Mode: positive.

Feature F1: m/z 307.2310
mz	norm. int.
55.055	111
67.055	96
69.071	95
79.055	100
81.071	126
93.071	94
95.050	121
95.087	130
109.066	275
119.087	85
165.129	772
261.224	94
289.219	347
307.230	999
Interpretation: Ion formula probably C16H35O3S+. RT 435 s.

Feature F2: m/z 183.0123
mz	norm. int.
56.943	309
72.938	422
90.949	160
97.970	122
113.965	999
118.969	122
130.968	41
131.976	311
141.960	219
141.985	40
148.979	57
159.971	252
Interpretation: Likely inorganic or metal-containing ion. (p = 0.80). RT 468 s.

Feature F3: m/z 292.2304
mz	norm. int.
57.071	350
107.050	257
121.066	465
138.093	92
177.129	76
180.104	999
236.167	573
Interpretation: Losses from the precursor: C4H8 to 236.167. Small ions: 107.050 C7H7O+, 57.071 C4H9+. RT 408 s.

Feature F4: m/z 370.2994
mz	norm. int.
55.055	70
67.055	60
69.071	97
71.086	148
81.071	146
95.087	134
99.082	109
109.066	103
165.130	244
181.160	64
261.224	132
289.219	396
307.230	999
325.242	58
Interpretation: Small ions: 99.082 C6H11O+, 95.087 C7H11+, 81.071 C6H9+, 71.086 C5H11+, 69.071 C5H9+, 67.055 C5H7+, 55.055 C4H7+. RT 434 s.

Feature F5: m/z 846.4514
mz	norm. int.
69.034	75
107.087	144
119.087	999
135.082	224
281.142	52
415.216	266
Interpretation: Small ions: 119.087 C9H11+, 107.087 C8H11+, 69.034 C4H5O+. RT 408 s.

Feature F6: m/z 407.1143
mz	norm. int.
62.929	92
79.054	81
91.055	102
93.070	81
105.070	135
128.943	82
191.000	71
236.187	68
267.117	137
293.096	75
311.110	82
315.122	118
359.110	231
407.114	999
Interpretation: Losses from the precursor: CH4S to 359.110. Small ions: 105.070 C8H9+, 93.070 C7H9+, 91.055 C7H7+, 79.054 C6H7+. Commonly read as 91.055 (benzyl or tropylium), though other structures fit. RT 500 s.

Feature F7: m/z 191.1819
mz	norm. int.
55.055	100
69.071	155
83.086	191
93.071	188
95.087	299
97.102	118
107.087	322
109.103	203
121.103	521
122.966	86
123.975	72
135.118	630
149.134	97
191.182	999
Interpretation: Losses from the precursor: C3H6 to 149.134, C4H8 to 135.118. Small ions: 109.103 C8H13+, 107.087 C8H11+, 97.102 C7H13+, 95.087 C7H11+, 93.071 C7H9+, 83.086 C6H11+, 69.071 C5H9+, 55.055 C4H7+. RT 413 s.

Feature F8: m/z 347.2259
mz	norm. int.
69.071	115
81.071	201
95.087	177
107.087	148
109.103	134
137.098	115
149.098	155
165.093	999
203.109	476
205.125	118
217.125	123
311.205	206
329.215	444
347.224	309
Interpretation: Losses from the precursor: H2O to 329.215, 2 H2O to 311.205. Small ions: 137.098 C9H13O+, 109.103 C8H13+, 107.087 C8H11+, 95.087 C7H11+, 81.071 C6H9+, 69.071 C5H9+. RT 404 s.

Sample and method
Source: Mus musculus
Instrument: Q Exactive
Study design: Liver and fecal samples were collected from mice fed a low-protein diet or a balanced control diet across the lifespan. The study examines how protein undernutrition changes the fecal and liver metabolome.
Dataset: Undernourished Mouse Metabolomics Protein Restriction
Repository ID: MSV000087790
